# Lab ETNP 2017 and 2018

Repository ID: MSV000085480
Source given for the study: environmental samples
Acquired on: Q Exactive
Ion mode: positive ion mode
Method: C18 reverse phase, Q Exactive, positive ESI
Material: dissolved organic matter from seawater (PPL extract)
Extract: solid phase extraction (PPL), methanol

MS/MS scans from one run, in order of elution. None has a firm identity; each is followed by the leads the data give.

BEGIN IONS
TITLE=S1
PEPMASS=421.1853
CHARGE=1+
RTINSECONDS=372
421.185 100 precursor
403.173 30
357.170 22 C21H25O5+ (loss of CH2O2 + H2O)
385.161 16
339.159 16 C21H23O4+ (loss of CH6O4)
311.164 16 C20H23O3+ (loss of C2H6O5)
119.086 16 C9H11+
93.070 14 C7H9+
107.086 14 C8H11+
375.182 13 C21H27O6+ (loss of CH2O2)
145.101 13
109.065 13 C7H9O+
315.159 13 C19H23O4+ (loss of C3H6O4)
95.049 12 C6H7O+
END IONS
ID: C22H29O8+; most likely C22H28O8 as [M+H]+. No structure assigned. Estimated probability 0.85.
Chance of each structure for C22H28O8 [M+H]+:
CC1CC12C(=O)C1=C(C(=O)C2O)C2(C)CCCC(C)(CC(=O)O)C2C(O)C1OC=O, p=10%
not listed, p=90%

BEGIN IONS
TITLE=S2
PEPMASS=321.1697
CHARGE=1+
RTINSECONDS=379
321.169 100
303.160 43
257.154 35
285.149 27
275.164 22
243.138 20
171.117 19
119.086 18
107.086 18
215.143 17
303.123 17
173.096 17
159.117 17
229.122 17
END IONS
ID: Neutral losses: H2O to 303.160, 2 H2O to 285.149, CH2O2 to 275.164, CH2O2 + H2O to 257.154. By mass alone: 171.117 C13H15+, 159.117 C12H15+, 119.086 C9H11+, 107.086 C8H11+.

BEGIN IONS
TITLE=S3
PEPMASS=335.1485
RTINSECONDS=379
335.147 100 precursor
317.175 28
317.139 23 C18H21O5+ (loss of H2O)
299.165 20
271.169 19
289.144 19 C17H21O4+ (loss of CH2O2)
271.133 16 C17H19O3+ (loss of CH2O2 + H2O)
243.138 15 C16H19O2+ (loss of C2H4O4)
145.101 14
107.086 13 C8H11+
229.123 13 C15H17O2+ (loss of C3H6O4)
171.117 12 C13H15+ (loss of C5H8O6)
159.117 12 C12H15+ (loss of C6H8O6)
157.101 12 C12H13+ (loss of C6H10O6)
END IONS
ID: The ion is C18H23O6+. Estimated probability 0.99.

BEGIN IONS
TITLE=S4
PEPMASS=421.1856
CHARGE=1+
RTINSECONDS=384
421.184 100 precursor
403.171 29
357.170 22 C21H25O5+ (loss of CH2O2 + H2O)
339.159 18 C21H23O4+ (loss of CH6O4)
385.162 17
157.101 17 C12H13+
161.096 16 C11H13O+
95.049 16 C6H7O+
105.070 15 C8H9+
93.070 15 C7H9+
107.086 15 C8H11+
385.206 15
95.086 15 C7H11+
173.096 15 C12H13O+
END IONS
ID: C22H29O8+; most likely C22H28O8 as [M+H]+. No structure assigned. Estimated probability 0.84.
Chance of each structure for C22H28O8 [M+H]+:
CC1CC12C(=O)C1=C(C(=O)C2O)C2(C)CCCC(C)(CC(=O)O)C2C(O)C1OC=O, p=10%
not listed, p=90%

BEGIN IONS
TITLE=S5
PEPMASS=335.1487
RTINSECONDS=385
335.147 100 precursor
317.175 39
299.165 26
271.169 25
317.139 24 C18H21O5+ (loss of H2O)
289.144 22 C17H21O4+ (loss of CH2O2)
271.133 22 C17H19O3+ (loss of CH2O2 + H2O)
243.138 20 C16H19O2+ (loss of C2H4O4)
171.117 17 C13H15+ (loss of C5H8O6)
157.101 16 C12H13+ (loss of C6H10O6)
145.101 15
229.123 15 C15H17O2+ (loss of C3H6O4)
257.154 15 C17H21O2+ (loss of CH2O4)
247.131 15
END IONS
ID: C18H23O6+; most likely C18H22O6 as [M+H]+. No structure assigned. Estimated probability 0.72.

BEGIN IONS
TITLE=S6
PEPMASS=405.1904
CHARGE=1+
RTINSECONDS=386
405.190 100 precursor
387.181 26 C22H27O6+ (loss of H2O)
198.898 19
341.175 19 C21H25O4+ (loss of CH2O2 + H2O)
369.169 13 C22H25O5+ (loss of 2 H2O)
119.980 12
145.101 12
359.186 11 C21H27O5+ (loss of CH2O2)
119.085 11 C9H11+
131.085 11 C10H11+
107.086 11 C8H11+
93.070 11 C7H9+
105.070 10 C8H9+
171.117 10 C13H15+
END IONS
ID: C22H29O7+; most likely C22H28O7 as [M+H]+. No structure assigned. Estimated probability 0.87.

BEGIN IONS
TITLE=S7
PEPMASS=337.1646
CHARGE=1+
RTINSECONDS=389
337.163 100 precursor
255.175 54
319.154 52 C18H23O5+ (loss of H2O)
273.149 43 C17H21O3+ (loss of CH2O2 + H2O)
301.180 43
301.144 30 C18H21O4+ (loss of 2 H2O)
291.159 28 C17H23O4+ (loss of CH2O2)
283.169 28
319.190 28
245.154 24 C16H21O2+ (loss of C2H4O4)
157.101 24 C12H13+ (loss of C6H12O6)
227.143 24 C16H19O+ (loss of C2H6O5)
119.086 23 C9H11+
145.101 23
END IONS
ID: C18H25O6+; most likely C18H24O6 as [M+H]+. No structure assigned. Estimated probability 0.98.

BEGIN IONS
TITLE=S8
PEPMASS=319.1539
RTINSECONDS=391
319.153 100 precursor
301.180 51
283.169 30
301.144 26 C18H21O4+ (loss of H2O)
273.149 21 C17H21O3+ (loss of CH2O2)
157.101 19 C12H13+ (loss of C6H10O5)
273.185 19
171.117 18 C13H15+ (loss of C5H8O5)
255.138 17 C17H19O2+ (loss of CH2O2 + H2O)
145.101 16
227.143 14 C16H19O+ (loss of C2H4O4)
107.086 14 C8H11+
199.111 14 C14H15O+ (loss of C4H8O4)
185.133 13 C14H17+ (loss of C4H6O5)
END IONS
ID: The ion is C18H23O5+. Estimated probability 1.00.
